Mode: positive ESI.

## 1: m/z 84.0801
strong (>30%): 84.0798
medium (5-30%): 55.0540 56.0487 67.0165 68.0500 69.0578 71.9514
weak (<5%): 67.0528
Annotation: Mass differences fit NH3 to 67.0528, C2H4 to 56.0487. Low-mass fragments fit 68.0500 C4H6N+, 55.0540 C4H7+. No formula scored well. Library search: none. tR 59 s.

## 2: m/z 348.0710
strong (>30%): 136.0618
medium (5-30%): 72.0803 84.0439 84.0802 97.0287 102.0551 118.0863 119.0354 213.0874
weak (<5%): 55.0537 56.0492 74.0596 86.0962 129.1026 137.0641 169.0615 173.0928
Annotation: Tentatively adenosine 5'-monophosphate, Nc1ncnc2c1ncn2C1OC(COP(=O)(O)O)C(O)C1O or a related isomer (C10H14N5O7P, [M+H]+). (p = 0.69). tR 85 s.
Peaks: 213.0874: C9H13N2O4+ (loss of CH2N3O3P); 136.0618: C5H6N5+; 119.0354: C5H3N4+; 118.0863: C5H12NO2+; 102.0551: C4H8NO2+; 97.0287: C5H5O2+; 84.0802: C5H10N+; 84.0439: C4H6NO+; 72.0803: C4H10N+

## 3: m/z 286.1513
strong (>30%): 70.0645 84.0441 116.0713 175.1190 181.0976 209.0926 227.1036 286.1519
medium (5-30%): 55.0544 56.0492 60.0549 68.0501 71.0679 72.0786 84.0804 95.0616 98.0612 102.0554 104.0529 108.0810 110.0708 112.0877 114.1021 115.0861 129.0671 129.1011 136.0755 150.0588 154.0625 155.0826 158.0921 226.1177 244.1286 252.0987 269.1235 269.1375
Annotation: C11H20N5O4+; most likely C11H19N5O4 as [M+H]+. No structure assigned. Likely class: Carboxylic acids and derivatives. (p = 0.89). tR 87 s.
Chance of each structure for C11H19N5O4 [M+H]+: NC(N)=NCCCC(NC(=O)C1CCC(=O)N1)C(=O)O 16%; something else 84%
Peaks: 286.1519: C11H20N5O4+ precursor; 269.1235: C11H17N4O4+ (loss of NH3); 244.1286: C10H18N3O4+ (loss of CH2N2); 227.1036: C10H15N2O4+ (loss of CH5N3); 209.0926: C10H13N2O3+ (loss of CH7N3O); 181.0976: C9H13N2O2+ (loss of C2H7N3O2); 175.1190: C6H15N4O2+ (loss of C5H5NO2); 158.0921: C6H12N3O2+ (loss of C5H8N2O2); 154.0625: C8H10O3+•; 136.0755: C8H10NO+ (loss of C3H10N4O3); 116.0713: C5H10NO2+ (loss of C6H10N4O2); 115.0861: C5H11N2O+ (loss of C6H9N3O3); 114.1021: C5H12N3+ (loss of C6H8N2O4); 112.0877: C5H10N3+ (loss of C6H10N2O4); 110.0708: C5H8N3+ (loss of C6H12N2O4); 108.0810: C7H10N+ (loss of C4H10N4O4); 102.0554: C4H8NO2+ (loss of C7H12N4O2); 84.0804: C5H10N+; 84.0441: C4H6NO+; 70.0645: C4H8N+; 68.0501: C4H6N+; 56.0492: C3H6N+; 55.0544: C4H7+

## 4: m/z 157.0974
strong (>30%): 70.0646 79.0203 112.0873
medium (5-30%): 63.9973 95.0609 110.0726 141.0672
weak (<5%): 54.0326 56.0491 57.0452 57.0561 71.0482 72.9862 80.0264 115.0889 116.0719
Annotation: Ion formula probably C7H13N2O2+. tR 89 s.

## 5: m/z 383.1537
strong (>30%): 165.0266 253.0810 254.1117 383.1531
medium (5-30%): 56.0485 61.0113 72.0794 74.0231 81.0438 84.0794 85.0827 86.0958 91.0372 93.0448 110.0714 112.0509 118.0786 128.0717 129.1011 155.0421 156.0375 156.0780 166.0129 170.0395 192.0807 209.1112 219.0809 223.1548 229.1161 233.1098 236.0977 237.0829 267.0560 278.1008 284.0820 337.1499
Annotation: Tentatively Val-Asn-Glu, CC(C)C(N)C(=O)NC(CC(N)=O)C(=O)NC(CCC(=O)O)C(=O)O or a related isomer (C14H24N4O7, [M+Na]+). Another ion of the same compound would help confirm this. (p = 0.56). tR 91 s.
Peaks: 383.1531: C14H24N4NaO7+ precursor; 278.1008: C12H17NNaO5+ (loss of C2H7N3O2); 254.1117: C9H17N3NaO4+ (loss of C5H7NO3); 253.0810: C11H13N2O5+ (loss of C3H11N2NaO2); 237.0829: C6H13N4O6+ (loss of C8H11NaO); 229.1161: C8H18N2NaO4+ (loss of C6H6N2O3); 166.0129: C7H4NO4+; 165.0266: C5H6N2NaO3+; 156.0780: C9H11NNa+; 156.0375: C3H7N3NaO3+; 112.0509: C4H6N3O+; 110.0714: C5H8N3+; 93.0448: C5H5N2+; 86.0958: C5H12N+; 81.0438: C4H5N2+; 74.0231: C2H4NO2+; 56.0485: C3H6N+

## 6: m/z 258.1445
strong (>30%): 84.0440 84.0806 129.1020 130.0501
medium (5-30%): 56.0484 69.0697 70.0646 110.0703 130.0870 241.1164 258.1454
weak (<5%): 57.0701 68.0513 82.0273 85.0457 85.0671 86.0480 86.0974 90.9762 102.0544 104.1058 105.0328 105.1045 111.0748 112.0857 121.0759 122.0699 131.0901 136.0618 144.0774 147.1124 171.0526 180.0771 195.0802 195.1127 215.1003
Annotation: C11H20N3O4+; most likely C11H19N3O4 as [M+H]+. No structure assigned. Likely class: Carboxylic acids and derivatives. (p = 0.85). tR 94 s.
Peaks: 258.1454: C11H20N3O4+ precursor; 130.0870: C6H12NO2+ (loss of C5H8N2O2); 130.0501: C5H8NO3+ (loss of C6H12N2O); 129.1020: C6H13N2O+ (loss of C5H7NO3); 84.0806: C5H10N+ (loss of C6H10N2O4); 84.0440: C4H6NO+ (loss of C7H14N2O3); 70.0646: C4H8N+ (loss of C7H12N2O4); 69.0697: C5H9+ (loss of C6H11N3O4)

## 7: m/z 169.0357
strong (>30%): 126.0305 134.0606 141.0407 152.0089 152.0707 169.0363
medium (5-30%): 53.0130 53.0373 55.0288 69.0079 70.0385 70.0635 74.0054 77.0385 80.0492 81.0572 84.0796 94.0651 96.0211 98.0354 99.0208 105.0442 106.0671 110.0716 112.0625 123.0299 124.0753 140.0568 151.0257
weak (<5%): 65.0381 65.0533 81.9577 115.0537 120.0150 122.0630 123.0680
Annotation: C5H5N4O3+; most likely C5H4N4O3 as [M+H]+. No structure assigned. tR 106 s.

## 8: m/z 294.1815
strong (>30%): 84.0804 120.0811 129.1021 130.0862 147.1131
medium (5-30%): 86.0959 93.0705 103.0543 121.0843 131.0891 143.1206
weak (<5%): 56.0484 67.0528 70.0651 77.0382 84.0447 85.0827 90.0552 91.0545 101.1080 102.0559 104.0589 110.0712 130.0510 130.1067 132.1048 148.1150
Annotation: [M+H]+ of C15H23N3O3; probably phenylalanyllysine, NCCCCC(NC(=O)C(N)Cc1ccccc1)C(=O)O or a near isomer. (p = 0.73). tR 109 s.
Chance of each structure for C15H23N3O3 [M+H]+: phenylalanyllysine, NCCCCC(NC(=O)C(N)Cc1ccccc1)C(=O)O 73%; Lysylphenylalanine, NCCCCC(N)C(=O)NC(Cc1ccccc1)C(=O)O 3%; something else 24%
Peaks: 147.1131: C6H15N2O2+ (loss of C9H9NO); 130.0862: C6H12NO2+ (loss of C9H12N2O); 129.1021: C6H13N2O+ (loss of C9H11NO2); 120.0811: C8H10N+ (loss of C7H14N2O3); 103.0543: C8H7+ (loss of C7H17N3O3); 93.0705: C7H9+; 86.0959: C5H12N+; 84.0804: C5H10N+; 84.0447: C4H6NO+; 70.0651: C4H8N+

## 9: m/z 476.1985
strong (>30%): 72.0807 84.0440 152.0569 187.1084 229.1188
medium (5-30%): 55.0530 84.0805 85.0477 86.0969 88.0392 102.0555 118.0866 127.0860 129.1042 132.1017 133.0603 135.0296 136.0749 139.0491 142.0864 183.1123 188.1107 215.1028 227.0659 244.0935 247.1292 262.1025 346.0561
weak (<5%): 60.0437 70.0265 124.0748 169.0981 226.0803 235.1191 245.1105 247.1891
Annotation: C18H30N5O10+; most likely C18H29N5O10 as [M+H]+. No structure assigned. A better scan would help confirm this. (p = 0.89). tR 117 s.
Chance of each structure for C18H29N5O10 [M+H]+: CC(C)C(NC(=O)C(N)CC(=O)O)C(=O)NC(CCC(=O)O)C(=O)NC(CC(N)=O)C(=O)O (in silico) 14%; something else 86%
Peaks: 262.1025: C9H16N3O6+; 247.1292: C10H19N2O5+; 244.0935: C9H14N3O5+; 229.1188: C10H17N2O4+; 227.0659: C9H11N2O5+; 215.1028: C9H15N2O4+; 187.1084: C8H15N2O3+; 183.1123: C9H15N2O2+; 169.0981: C8H13N2O2+; 152.0569: C5H6N5O+; 142.0864: C7H12NO2+; 136.0749: C8H10NO+; 133.0603: C4H9N2O3+; 132.1017: C6H14NO2+; 127.0860: C6H11N2O+; 118.0866: C5H12NO2+; 102.0555: C4H8NO2+; 88.0392: C3H6NO2+; 86.0969: C5H12N+; 84.0805: C5H10N+; 84.0440: C4H6NO+; 72.0807: C4H10N+

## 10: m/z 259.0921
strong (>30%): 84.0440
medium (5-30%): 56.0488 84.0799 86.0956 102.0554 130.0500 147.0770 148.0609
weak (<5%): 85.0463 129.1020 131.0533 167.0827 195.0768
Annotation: Tentatively Glu-glu, NC(CCC(=O)O)C(=O)NC(CCC(=O)O)C(=O)O or a related isomer (C10H16N2O7, [M+H-H2O]+). Likely class: Carboxylic acids and derivatives. (p = 0.52). tR 133 s.
Chance of each structure: Glu-glu, NC(CCC(=O)O)C(=O)NC(CCC(=O)O)C(=O)O as [M+H-H2O]+ 52%; PyroGlu-Glu, O=C(O)CCC(NC(=O)C1CCC(=O)N1)C(=O)O as [M+H]+ 17%; .gamma.-Glutamyl-L-glutamic Acid, NC(CCC(=O)NC(CCC(=O)O)C(=O)O)C(=O)O as [M+H-H2O]+ 8%; something else 23%
Peaks: 148.0609: C5H10NO4+ (loss of C5H5NO2); 147.0770: C5H11N2O3+ (loss of C5H4O3); 130.0500: C5H8NO3+ (loss of C5H7NO3); 102.0554: C4H8NO2+ (loss of C6H7NO4); 86.0956: C5H12N+ (loss of C5H3NO6); 84.0799: C5H10N+ (loss of C5H5NO6); 84.0440: C4H6NO+ (loss of C6H9NO5); 56.0488: C3H6N+

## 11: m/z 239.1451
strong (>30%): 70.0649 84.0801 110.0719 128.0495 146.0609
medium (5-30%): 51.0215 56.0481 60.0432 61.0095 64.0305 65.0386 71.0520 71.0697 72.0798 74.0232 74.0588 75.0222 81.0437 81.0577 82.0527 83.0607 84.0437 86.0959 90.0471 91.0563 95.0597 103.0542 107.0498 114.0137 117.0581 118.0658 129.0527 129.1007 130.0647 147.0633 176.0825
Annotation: Low-mass fragments fit 107.0498 C7H7O+, 65.0386 C5H5+. No formula scored well. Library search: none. tR 148 s.

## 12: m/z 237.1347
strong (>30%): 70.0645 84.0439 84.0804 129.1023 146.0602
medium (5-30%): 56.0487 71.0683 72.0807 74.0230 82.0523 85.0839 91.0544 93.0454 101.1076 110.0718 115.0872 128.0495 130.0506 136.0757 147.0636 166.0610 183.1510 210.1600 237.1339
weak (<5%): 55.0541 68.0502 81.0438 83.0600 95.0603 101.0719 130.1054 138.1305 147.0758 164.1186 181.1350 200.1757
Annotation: Ion formula probably C11H17N4O2+. (p = 0.58). tR 153 s.
Peaks: 237.1339: C11H17N4O2+ precursor; 166.0610: C7H8N3O2+ (loss of C4H9N); 164.1186: C9H14N3+ (loss of C2H3NO2); 146.0602: C9H8NO+ (loss of C2H9N3O); 136.0757: C8H10NO+ (loss of C3H7N3O); 129.1023: C6H13N2O+ (loss of C5H4N2O); 128.0495: C9H6N+ (loss of C2H11N3O2); 115.0872: C5H11N2O+ (loss of C6H6N2O); 110.0718: C5H8N3+ (loss of C6H9NO2); 101.1076: C5H13N2+ (loss of C6H4N2O2); 93.0454: C5H5N2+ (loss of C6H12N2O2); 91.0544: C7H7+ (loss of C4H10N4O2); 84.0804: C5H10N+ (loss of C6H7N3O2); 84.0439: C4H6NO+ (loss of C7H11N3O); 83.0600: C4H7N2+ (loss of C7H10N2O2); 81.0438: C4H5N2+ (loss of C7H12N2O2); 74.0230: C2H4NO2+ (loss of C9H13N3); 72.0807: C4H10N+ (loss of C7H7N3O2); 70.0645: C4H8N+ (loss of C7H9N3O2); 56.0487: C3H6N+ (loss of C8H11N3O2); 55.0541: C4H7+ (loss of C7H10N4O2)

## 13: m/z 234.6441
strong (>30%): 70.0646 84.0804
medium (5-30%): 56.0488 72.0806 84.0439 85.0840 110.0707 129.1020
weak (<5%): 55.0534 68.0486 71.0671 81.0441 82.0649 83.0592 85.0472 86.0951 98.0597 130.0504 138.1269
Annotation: No formula scored well. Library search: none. tR 167 s.

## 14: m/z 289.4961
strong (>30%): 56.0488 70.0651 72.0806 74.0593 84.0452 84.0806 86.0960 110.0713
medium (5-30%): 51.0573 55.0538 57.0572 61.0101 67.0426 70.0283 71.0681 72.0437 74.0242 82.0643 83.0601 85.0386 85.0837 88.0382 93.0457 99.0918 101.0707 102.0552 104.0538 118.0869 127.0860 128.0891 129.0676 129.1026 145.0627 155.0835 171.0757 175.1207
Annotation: Low-mass fragments fit 86.0960 C5H12N+, 84.0806 C5H10N+, 83.0601 C4H7N2+, 74.0242 C2H4NO2+, 72.0806 C4H10N+, 70.0651 C4H8N+, 70.0283 C3H4NO+, 55.0538 C4H7+. Possible markers: 86.0960 (leucine or isoleucine immonium), 84.0806 (lysine or pipecolate immonium), 70.0651 (proline immonium). No formula scored well. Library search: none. tR 182 s.

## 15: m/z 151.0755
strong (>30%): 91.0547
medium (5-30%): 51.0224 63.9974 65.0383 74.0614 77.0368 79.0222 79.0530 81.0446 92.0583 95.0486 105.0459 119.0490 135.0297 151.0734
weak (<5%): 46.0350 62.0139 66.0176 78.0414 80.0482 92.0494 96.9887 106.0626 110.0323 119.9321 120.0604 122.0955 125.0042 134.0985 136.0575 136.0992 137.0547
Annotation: C9H11O2+; most likely C9H10O2 as [M+H]+. No structure assigned. (p = 0.88). tR 200 s.
Chance of each structure for C9H10O2 [M+H]+: 2-Methoxy-4-vinylphenol, C=Cc1ccc(O)c(OC)c1 10%; Methyl phenylacetate, COC(=O)Cc1ccccc1 8%; something else 82%
Peaks: 119.0490: C8H7O+ (loss of CH4O); 95.0486: C6H7O+ (loss of C3H4O); 91.0547: C7H7+ (loss of C2H4O2); 65.0383: C5H5+ (loss of C4H6O2); 51.0224: C4H3+ (loss of C5H8O2)

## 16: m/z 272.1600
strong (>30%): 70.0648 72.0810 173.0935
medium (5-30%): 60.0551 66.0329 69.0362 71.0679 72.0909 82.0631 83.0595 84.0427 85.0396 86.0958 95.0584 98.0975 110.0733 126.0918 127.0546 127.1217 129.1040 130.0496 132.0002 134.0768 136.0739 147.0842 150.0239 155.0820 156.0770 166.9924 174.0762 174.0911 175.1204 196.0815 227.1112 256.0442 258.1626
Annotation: C12H22N3O4+; most likely C12H21N3O4 as [M+H]+. No structure assigned. A better scan would help confirm this. (p = 0.79). tR 204 s.
Chance of each structure for C12H21N3O4 [M+H]+: Val-Pro-Gly, CC(C)C(N)C(=O)N1CCCC1C(=O)NCC(=O)O 31%; Val-Gly-Pro, CC(C)C(N)C(=O)NCC(=O)N1CCCC1C(=O)O 6%; something else 63%
Peaks: 174.0911: C11H12NO+ (loss of CH10N2O3); 174.0762: C7H12NO4+ (loss of C5H10N2); 156.0770: C6H10N3O2+ (loss of C6H12O2); 155.0820: C7H11N2O2+ (loss of C5H11NO2); 130.0496: C5H8NO3+ (loss of C7H14N2O); 127.0546: C10H7+ (loss of C2H15N3O4); 126.0918: C7H12NO+ (loss of C5H10N2O3); 86.0958: C5H12N+ (loss of C7H10N2O4); 85.0396: C3H5N2O+ (loss of C9H17NO3); 83.0595: C4H7N2+ (loss of C8H15NO4); 72.0810: C4H10N+; 70.0648: C4H8N+

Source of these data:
Organism: Pseudomonas aeruginosa
MS platform: timsTOF Pro
Study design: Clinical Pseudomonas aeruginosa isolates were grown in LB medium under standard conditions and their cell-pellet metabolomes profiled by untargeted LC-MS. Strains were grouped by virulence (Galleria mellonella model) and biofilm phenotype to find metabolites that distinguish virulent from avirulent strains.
Extract: methanol
Method: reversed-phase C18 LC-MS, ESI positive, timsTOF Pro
Medium: LB medium
Material: bacterial cell pellet
Strain: isolate F2030
Time: grown to OD600 about 2
Dataset: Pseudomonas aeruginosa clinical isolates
